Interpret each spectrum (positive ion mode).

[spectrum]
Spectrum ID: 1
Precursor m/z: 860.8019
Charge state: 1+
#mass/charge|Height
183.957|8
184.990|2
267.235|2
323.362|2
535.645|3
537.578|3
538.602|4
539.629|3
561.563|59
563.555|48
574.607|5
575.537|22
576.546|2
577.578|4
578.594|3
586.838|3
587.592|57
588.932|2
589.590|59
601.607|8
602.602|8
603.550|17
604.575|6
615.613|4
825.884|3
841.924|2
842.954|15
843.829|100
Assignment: Ion formula probably C55H106NO5+. This scan alone may not settle the call. Retention time: 71.8 min.

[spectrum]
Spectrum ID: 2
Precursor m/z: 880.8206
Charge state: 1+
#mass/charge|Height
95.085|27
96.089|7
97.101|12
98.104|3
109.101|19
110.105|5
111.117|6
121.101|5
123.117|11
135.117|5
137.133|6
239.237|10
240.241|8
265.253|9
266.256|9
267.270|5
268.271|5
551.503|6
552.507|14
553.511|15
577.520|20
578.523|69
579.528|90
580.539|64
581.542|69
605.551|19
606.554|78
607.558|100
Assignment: Ion formula probably C55H108NO6+. What was isolated is the M+2 isotope of that ion. Retention time: 71.8 min.

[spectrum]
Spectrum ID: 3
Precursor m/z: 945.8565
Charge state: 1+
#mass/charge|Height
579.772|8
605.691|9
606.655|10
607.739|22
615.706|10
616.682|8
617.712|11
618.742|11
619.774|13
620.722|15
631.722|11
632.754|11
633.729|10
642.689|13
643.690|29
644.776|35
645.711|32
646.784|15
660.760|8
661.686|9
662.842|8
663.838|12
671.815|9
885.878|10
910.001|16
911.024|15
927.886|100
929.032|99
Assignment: Ion formula probably C59H113N2O6+. This ion alone may not settle the call. Retention time: 71.8 min.

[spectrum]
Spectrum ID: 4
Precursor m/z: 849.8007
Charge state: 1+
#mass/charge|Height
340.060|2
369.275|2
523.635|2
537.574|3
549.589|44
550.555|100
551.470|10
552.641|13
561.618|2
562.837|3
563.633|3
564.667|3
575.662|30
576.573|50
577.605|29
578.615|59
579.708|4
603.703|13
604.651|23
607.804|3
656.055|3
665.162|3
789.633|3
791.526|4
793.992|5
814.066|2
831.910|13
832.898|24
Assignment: Ion formula probably C53H105N2O5+. (p = 0.55). Retention time: 71.8 min.
Peak formulas, by exact mass: m/z 550.555 C36H72NO2+ | m/z 551.470 C34H63O5+ | m/z 576.573 C38H74NO2+ | m/z 577.605 C38H77N2O+

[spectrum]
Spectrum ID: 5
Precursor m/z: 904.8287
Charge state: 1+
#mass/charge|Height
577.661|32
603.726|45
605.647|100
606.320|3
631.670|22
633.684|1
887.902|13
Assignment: Ion formula probably C57H110NO6+. This scan alone may not settle the call. Retention time: 71.9 min.

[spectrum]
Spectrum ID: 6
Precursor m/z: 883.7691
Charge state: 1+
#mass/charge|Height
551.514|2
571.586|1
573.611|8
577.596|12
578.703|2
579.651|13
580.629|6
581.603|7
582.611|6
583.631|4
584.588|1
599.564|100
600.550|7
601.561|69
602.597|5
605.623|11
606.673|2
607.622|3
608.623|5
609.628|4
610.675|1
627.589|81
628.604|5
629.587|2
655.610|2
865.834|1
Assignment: C55H104NaO6+; most likely C55H104O6 as [M+Na]+. No structure assigned. Likely class: Glycerolipids. This scan alone may not settle the call. (p = 0.92). Retention time: 71.9 min.
Peak formulas, by exact mass: m/z 599.564 C37H75O5+ | m/z 605.623 C41H81O2+ | m/z 627.589 C39H79O5+

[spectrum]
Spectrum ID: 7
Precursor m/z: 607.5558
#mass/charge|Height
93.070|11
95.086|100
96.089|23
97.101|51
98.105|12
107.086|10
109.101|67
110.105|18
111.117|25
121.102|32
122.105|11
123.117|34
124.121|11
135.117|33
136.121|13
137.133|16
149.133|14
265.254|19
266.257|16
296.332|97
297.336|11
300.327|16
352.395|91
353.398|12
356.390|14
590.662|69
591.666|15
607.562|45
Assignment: Ion formula probably C39H73O4+. What was isolated is the M+2 isotope of that ion. Retention time: 72.0 min.

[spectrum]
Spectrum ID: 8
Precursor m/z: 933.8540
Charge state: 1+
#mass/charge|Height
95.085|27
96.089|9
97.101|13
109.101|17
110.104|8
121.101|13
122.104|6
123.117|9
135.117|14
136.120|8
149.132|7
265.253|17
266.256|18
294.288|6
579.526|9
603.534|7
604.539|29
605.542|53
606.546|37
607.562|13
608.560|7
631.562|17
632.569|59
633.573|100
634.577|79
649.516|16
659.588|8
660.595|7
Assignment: Ion formula probably C58H113N2O6+. This ion alone may not settle the call. (p = 0.61). Retention time: 72.0 min.
Peak formulas, by exact mass: m/z 95.085 C7H11+ | m/z 97.101 C7H13+ | m/z 109.101 C8H13+ | m/z 121.101 C9H13+ | m/z 123.117 C9H15+ | m/z 135.117 C10H15+ | m/z 149.132 C11H17+ | m/z 265.253 C18H33O+ | m/z 605.542 C38H71NO4+• | m/z 606.546 C38H72NO4+ | m/z 608.560 C38H74NO4+ | m/z 631.562 C36H75N2O6+ | m/z 633.573 C40H75NO4+• | m/z 634.577 C40H76NO4+ | m/z 660.595 C42H78NO4+

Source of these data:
Organism or sample type: Homo sapiens
Acquired on: LTQ Orbitrap Velos
Preparation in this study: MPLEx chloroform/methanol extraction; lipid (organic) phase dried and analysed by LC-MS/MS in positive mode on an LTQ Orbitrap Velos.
Material: Calu-3 2B4 cells
Treatment: mock infection
Time: 0 hours
Method: lipidomics, positive mode
Study: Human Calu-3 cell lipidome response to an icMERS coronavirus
